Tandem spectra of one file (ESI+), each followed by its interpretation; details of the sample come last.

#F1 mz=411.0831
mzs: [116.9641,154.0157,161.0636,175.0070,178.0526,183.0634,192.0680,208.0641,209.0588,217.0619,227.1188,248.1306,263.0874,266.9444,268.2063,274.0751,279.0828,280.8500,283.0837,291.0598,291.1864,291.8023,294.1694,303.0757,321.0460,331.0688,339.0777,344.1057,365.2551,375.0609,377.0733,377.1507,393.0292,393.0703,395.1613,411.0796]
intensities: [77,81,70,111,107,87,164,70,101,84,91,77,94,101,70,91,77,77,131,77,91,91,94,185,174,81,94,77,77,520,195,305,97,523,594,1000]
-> Best ion formula, uncertain: C20H15N2O8+. A better scan would help confirm this. RT = 3.8 min

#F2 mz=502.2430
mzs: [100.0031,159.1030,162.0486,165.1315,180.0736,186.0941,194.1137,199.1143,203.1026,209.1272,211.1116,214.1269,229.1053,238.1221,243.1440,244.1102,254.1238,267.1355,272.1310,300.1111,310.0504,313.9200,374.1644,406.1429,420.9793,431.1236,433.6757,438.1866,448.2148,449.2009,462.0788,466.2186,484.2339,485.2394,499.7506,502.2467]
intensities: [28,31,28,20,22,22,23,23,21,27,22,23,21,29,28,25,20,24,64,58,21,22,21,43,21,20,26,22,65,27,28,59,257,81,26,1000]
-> Precursor loses H2O to 484.2339. Fragments with one fitting formula: 100.0031 C3H2NO3+. RT = 3.9 min

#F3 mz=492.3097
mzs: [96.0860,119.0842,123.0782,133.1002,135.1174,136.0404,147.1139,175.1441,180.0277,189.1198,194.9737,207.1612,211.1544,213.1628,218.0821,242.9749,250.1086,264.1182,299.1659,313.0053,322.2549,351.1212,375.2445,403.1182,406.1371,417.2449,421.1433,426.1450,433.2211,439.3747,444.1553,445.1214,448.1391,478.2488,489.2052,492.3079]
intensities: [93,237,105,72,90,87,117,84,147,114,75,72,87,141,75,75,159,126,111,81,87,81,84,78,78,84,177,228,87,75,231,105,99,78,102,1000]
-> Best ion formula, uncertain: C31H42NO4+. Another ion of the same compound would help confirm this. RT = 5.2 min

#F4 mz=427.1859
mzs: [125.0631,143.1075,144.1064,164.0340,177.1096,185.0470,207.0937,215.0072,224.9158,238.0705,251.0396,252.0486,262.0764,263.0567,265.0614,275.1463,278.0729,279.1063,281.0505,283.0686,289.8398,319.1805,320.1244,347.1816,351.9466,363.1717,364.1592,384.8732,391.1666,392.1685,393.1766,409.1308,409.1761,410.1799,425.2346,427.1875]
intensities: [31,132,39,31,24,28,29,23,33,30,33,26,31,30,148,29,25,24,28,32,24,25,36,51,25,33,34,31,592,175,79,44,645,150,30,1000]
label: [null,null,null,"C8H6NO3+",null,null,null,null,null,"C11H12NO5+ (C12H15NO lost)",null,"C11H10NO6+ (C12H17N lost)",null,null,"C15H9N2O3+ (C8H18O3 lost)",null,null,null,null,null,null,null,null,null,null,"C22H23N2O3+ (CH2O2 + H2O lost)",null,null,"C23H23N2O4+ (2 H2O lost)",null,null,null,"C23H25N2O5+ (H2O lost)",null,null,"C23H27N2O6+ precursor"]
-> Likely formula C23H26N2O6 ([M+H]+, ion C23H27N2O6+). RT = 4.2 min

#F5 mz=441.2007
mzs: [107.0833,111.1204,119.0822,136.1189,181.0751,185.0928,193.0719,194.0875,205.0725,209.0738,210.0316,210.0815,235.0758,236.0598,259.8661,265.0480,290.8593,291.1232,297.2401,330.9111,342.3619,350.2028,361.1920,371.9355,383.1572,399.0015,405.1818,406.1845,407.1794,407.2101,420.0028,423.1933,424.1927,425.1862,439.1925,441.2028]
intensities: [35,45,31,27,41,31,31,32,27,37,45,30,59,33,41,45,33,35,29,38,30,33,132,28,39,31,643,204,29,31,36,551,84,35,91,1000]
label: [null,null,"C4H11N2O2+",null,"C12H9N2+","C8H13N2O3+",null,null,null,null,null,null,"C16H11O2+",null,null,"C16H9O4+ (C8H20N2O2 lost)",null,"C16H19O5+ (C8H10N2O lost)",null,null,null,null,"C23H25N2O2+ (CH4O4 lost)",null,"C21H23N2O5+ (C3H6O lost)",null,"C24H25N2O4+ (2 H2O lost)",null,null,null,null,"C24H27N2O5+ (H2O lost)",null,null,null,"C24H29N2O6+ precursor"]
-> Best ion formula, uncertain: C24H29N2O6+. RT = 4.5 min

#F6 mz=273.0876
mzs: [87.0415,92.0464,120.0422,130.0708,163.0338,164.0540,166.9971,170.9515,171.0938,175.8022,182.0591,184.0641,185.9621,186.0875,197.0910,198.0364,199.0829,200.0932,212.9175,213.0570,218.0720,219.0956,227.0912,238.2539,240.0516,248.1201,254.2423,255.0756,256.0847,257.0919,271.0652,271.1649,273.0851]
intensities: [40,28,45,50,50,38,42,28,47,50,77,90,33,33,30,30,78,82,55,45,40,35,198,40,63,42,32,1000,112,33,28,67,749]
label: [null,null,null,null,null,null,null,null,null,null,"C12H8NO+ (C2H5NO3 lost)",null,null,null,null,null,null,null,null,null,null,null,null,null,null,null,null,"C14H11N2O3+ (H2O lost)","C14H12N2O3+•",null,null,null,"C14H13N2O4+ precursor"]
-> Likely formula C14H12N2O4 ([M+H]+, ion C14H13N2O4+). A better scan would help confirm this. RT = 3.9 min

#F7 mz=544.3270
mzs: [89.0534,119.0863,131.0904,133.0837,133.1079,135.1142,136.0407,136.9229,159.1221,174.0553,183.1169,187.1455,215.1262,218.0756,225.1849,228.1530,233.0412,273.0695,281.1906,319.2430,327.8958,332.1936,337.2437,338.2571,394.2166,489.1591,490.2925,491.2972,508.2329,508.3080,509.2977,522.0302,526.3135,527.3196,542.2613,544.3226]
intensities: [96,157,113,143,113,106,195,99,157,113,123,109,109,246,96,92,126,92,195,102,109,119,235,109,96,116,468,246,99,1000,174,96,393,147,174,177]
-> Best ion formula, uncertain: C31H46NO7+. A better scan would help confirm this. RT = 4.8 min

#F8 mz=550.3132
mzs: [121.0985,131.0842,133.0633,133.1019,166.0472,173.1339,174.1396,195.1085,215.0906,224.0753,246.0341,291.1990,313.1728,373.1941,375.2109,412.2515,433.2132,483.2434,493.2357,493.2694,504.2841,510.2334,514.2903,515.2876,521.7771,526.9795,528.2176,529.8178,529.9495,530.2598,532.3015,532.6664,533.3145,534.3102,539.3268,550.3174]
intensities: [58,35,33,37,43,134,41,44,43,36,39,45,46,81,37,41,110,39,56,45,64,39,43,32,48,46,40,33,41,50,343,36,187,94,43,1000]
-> Precursor loses H2O to 532.3015, 2 H2O to 514.2903. Fragments with one fitting formula: 133.1019 C10H13+. RT = 5.2 min

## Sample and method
Organism: Homo sapiens
Acquired on: maXis
Study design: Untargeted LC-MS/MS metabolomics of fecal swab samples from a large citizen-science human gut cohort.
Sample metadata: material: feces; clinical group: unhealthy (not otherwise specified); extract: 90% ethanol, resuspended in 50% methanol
Project: AmericanGut3K dataset
Tags: Fecal
